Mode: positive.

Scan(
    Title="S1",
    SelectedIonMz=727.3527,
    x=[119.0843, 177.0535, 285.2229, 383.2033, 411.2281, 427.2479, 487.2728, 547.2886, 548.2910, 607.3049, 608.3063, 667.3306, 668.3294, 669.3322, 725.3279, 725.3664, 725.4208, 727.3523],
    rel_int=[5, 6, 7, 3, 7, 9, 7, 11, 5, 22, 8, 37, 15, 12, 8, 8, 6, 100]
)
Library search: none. Formula: undetermined. Neutral losses: C2H4O2 to 667.3306, C6H12O6 to 547.2886. tR 623 s.

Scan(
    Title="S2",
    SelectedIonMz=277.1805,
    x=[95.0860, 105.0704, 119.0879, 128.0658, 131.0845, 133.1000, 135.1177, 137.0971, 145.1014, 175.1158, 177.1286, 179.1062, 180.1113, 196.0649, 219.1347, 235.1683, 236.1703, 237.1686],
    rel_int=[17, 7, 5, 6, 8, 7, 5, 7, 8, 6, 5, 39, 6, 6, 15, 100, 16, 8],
    ion=["C7H11+", "C8H9+", "", "", "C10H11+", "C10H13+", "C10H15+", "C9H13O+", "C11H13+", "", "C12H17O+", "C11H15O2+ (C6H10O lost)", "", "", "", "C15H23O2+ (C2H2O lost)", "", ""]
)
Likely formula C17H24O3 ([M+H]+, ion C17H25O3+). tR 624 s.

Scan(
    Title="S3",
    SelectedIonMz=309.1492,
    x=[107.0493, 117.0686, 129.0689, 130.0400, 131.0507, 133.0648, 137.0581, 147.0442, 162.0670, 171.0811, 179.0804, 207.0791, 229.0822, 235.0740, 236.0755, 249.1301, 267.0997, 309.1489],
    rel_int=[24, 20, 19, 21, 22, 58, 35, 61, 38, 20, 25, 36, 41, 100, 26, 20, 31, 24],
    ion=["C7H7O+", "C9H9+", "C10H9+", "", "C9H7O+", "C9H9O+", "C8H9O2+", "C9H7O2+", "", "C12H11O+", "", "C15H11O+", "", "C16H11O2+ (C4H10O lost)", "", "C18H17O+ (C2H4O2 lost)", "C17H15O3+ (C3H6 lost)", "C20H21O3+ precursor"]
)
Ion formula probably C20H21O3+. tR 624 s.

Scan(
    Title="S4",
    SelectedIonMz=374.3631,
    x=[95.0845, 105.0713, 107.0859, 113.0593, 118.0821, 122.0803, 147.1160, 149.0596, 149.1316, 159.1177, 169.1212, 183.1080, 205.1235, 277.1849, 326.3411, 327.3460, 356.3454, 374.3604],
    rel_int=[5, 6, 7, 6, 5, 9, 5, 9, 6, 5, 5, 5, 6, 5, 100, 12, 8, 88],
    ion=["C7H11+", "C8H9+", "C8H11+", "C6H9O2+", "", "C4H12NO3+", "C11H15+", "", "C11H17+", "", "C10H17O2+", "", "", "", "C21H44NO+ (CH4O2 lost)", "", "", "C22H48NO3+ precursor"]
)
Ion formula probably C22H48NO3+. tR 625 s.

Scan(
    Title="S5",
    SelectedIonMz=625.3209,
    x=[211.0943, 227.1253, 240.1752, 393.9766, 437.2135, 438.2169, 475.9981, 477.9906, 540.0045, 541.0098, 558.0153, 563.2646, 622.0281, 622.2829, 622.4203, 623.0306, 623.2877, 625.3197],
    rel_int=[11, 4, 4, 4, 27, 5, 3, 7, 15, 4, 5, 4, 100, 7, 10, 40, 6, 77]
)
Ion formula probably C30H50NaO12+. This ion alone may not settle the call. Much of the strong signal is not assigned to this ion. tR 625 s.

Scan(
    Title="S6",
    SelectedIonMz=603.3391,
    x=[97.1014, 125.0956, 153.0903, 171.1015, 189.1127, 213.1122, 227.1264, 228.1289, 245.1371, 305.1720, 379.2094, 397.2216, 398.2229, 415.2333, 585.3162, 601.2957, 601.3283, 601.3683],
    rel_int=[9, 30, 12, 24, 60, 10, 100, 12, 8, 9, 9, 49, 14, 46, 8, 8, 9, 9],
    ion=["C7H13+", "C8H13O+", "C9H13O2+", "C9H15O3+", "C9H17O4+", "C11H17O4+", "C12H19O4+", "", "C12H21O5+", "C18H25O4+", "C21H31O6+", "C21H33O7+", "", "C21H35O8+", "", "", "", ""]
)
Ion formula probably C30H51O12+. tR 627 s.

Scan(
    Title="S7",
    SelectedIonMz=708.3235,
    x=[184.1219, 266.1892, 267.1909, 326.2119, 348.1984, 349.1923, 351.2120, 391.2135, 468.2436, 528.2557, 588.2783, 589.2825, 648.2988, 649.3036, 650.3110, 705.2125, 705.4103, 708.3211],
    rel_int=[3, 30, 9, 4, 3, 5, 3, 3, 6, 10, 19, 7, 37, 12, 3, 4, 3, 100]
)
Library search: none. Formula: undetermined. Neutral losses: C2H4O2 to 648.2988, C6H12O6 to 528.2557. tR 628 s.

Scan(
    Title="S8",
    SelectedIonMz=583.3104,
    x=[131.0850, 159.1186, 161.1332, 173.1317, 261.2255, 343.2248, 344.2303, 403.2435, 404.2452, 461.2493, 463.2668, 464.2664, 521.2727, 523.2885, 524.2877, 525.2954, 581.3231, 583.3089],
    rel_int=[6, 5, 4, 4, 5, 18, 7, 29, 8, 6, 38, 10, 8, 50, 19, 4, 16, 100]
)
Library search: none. Formula: undetermined. Neutral losses: C2H4O2 to 523.2885, C6H12O6 to 403.2435. tR 632 s.

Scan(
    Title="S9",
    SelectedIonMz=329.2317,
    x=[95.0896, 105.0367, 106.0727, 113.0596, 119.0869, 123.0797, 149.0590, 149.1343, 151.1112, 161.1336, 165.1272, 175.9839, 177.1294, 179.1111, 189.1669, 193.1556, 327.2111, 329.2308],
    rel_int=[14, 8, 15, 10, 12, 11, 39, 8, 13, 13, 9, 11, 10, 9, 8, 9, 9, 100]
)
Ion formula probably C18H33O5+. This spectrum alone may not be enough to confirm it. tR 635 s.

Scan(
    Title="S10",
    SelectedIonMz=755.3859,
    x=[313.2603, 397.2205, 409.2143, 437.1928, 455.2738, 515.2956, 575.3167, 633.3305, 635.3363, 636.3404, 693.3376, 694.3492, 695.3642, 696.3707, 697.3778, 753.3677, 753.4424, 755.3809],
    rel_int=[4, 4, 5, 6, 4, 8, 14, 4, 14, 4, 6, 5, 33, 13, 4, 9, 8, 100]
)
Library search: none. Formula: undetermined. Neutral losses: C2H4O2 to 695.3642, C6H12O6 to 575.3167. tR 638 s.

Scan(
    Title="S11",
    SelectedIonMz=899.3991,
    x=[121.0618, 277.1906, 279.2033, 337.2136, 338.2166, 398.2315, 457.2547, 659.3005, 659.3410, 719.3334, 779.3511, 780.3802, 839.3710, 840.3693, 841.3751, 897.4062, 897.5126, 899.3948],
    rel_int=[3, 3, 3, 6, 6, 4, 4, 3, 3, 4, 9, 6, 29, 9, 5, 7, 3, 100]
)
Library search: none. Formula: undetermined. Neutral losses: C2H4O2 to 839.3710, C6H12O6 to 719.3334. tR 638 s.

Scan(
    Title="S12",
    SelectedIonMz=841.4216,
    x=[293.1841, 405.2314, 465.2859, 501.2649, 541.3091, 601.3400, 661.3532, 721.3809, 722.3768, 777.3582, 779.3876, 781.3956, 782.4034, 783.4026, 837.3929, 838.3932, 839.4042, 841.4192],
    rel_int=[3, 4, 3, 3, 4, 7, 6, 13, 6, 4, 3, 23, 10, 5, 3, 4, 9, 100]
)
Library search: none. Formula: undetermined. Neutral losses: C2H4O2 to 781.3956, C6H12O6 to 661.3532. tR 642 s.

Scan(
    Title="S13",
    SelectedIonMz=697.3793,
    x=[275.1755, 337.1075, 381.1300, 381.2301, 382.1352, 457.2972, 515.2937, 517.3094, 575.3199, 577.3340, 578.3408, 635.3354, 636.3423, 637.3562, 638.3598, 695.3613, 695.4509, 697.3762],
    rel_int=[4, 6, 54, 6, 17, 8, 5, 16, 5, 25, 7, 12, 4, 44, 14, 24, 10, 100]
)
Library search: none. Formula: undetermined. Neutral losses: C2H4O2 to 637.3562. tR 652 s.

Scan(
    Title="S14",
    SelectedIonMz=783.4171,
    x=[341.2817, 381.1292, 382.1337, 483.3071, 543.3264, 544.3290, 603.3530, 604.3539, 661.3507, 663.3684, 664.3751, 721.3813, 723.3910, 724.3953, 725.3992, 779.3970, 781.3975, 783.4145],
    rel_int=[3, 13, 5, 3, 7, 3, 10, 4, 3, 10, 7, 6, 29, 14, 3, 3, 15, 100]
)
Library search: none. Formula: undetermined. Neutral losses: C2H4O2 to 723.3910, C6H12O6 to 603.3530. tR 652 s.

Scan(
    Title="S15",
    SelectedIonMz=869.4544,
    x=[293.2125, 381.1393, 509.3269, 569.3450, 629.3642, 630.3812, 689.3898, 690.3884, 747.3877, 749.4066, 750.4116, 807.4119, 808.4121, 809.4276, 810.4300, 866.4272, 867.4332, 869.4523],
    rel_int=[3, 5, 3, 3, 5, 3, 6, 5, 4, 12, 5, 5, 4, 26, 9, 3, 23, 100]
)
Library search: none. Formula: undetermined. Neutral losses: C2H4O2 to 809.4276, C6H12O6 to 689.3898. tR 655 s.

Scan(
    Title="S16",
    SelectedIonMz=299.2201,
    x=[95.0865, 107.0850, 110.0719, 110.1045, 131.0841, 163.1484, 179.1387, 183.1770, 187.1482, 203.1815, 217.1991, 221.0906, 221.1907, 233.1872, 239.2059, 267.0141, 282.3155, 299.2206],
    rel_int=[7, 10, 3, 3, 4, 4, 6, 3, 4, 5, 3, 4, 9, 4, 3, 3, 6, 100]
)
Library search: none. Formula: undetermined. Low-mass fragments fit 95.0865 C7H11+. tR 661 s.

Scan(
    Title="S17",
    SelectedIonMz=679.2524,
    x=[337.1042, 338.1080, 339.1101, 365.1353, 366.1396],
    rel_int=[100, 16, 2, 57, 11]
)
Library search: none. Ranked ion formulas (unconfirmed): C40H39O10+ (score 0.13, explains 100%). tR 668 s.

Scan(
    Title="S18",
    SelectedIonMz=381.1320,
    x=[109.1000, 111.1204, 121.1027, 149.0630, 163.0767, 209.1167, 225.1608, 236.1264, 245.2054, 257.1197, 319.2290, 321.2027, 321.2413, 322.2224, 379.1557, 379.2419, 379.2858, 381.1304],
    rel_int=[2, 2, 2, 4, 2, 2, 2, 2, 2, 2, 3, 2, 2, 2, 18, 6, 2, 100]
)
Ion formula probably C17H21N2O8+. This spectrum alone may not be enough to confirm it. tR 684 s.

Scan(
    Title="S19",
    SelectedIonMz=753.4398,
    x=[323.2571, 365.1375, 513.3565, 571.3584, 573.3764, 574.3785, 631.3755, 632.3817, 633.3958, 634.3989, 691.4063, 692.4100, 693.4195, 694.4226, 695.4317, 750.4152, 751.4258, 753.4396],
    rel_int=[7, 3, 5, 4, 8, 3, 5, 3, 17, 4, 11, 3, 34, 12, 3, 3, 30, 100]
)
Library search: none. Ranked ion formulas (unconfirmed): C40H65O13+ (score 0.17, explains 94%). Neutral losses: C2H4O2 to 693.4195, C6H12O6 to 573.3764. tR 684 s.

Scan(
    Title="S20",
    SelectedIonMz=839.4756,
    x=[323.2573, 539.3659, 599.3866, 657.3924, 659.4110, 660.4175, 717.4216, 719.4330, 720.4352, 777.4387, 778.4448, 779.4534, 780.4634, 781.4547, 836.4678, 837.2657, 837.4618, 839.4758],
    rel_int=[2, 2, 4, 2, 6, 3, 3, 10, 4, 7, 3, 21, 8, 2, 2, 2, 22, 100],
    ion=["", "C32H52NaO5+", "C34H56NaO7+", "", "C36H60NaO9+", "", "", "", "", "", "", "C40H68NaO13+ (C2H4O2 lost)", "", "", "", "", "", "C42H72NaO15+ precursor"]
)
Ion formula probably C42H72NaO15+. tR 685 s.

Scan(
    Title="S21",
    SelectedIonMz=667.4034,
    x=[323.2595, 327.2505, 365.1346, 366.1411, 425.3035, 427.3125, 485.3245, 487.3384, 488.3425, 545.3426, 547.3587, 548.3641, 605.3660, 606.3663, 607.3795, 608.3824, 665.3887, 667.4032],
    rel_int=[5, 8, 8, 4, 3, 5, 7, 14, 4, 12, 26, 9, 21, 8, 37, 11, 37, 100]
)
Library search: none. Formula: undetermined. Neutral losses: C2H4O2 to 607.3795, C6H12O6 to 487.3384. tR 686 s.

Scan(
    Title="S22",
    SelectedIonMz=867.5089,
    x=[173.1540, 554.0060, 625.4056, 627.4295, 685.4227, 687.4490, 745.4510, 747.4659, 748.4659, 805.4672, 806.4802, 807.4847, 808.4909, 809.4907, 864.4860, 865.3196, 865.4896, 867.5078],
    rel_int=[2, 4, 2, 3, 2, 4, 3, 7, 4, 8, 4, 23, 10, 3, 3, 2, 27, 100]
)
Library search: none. Formula: undetermined. Neutral losses: C2H4O2 to 807.4847, C6H12O6 to 687.4490. tR 698 s.

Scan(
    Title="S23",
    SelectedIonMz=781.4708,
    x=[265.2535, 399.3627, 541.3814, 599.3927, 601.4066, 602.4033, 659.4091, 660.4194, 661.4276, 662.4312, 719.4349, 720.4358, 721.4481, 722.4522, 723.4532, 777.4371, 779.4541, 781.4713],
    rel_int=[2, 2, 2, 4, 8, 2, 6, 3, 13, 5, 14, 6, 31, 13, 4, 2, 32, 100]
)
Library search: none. Formula: undetermined. Neutral losses: C2H4O2 to 721.4481, C6H12O6 to 601.4066. tR 699 s.

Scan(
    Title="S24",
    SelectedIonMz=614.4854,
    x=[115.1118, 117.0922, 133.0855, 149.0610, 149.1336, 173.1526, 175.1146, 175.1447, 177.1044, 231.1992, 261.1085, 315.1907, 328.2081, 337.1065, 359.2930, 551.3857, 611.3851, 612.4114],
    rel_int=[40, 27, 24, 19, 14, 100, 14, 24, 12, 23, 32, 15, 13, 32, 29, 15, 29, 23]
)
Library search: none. Formula: undetermined. Low-mass fragments fit 149.1336 C11H17+. tR 700 s.

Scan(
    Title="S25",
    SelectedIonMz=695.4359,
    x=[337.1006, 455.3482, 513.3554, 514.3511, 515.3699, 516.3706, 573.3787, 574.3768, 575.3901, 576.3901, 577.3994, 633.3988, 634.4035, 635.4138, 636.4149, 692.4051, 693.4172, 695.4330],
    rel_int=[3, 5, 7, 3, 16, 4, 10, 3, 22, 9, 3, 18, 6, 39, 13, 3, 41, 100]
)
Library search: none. Formula: undetermined. Neutral losses: C2H4O2 to 635.4138, C6H12O6 to 515.3699. tR 702 s.

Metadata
Species named by the depositors: Colostethus panamansis
MS platform: maXis
Extract: ethyl acetate
Setting: ventral skin
Medium: R2A broth
Data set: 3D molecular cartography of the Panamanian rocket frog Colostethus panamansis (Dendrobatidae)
Tags: Colostethus panamansis, 3D molecular cartography, skin-associated bacteria
MassIVE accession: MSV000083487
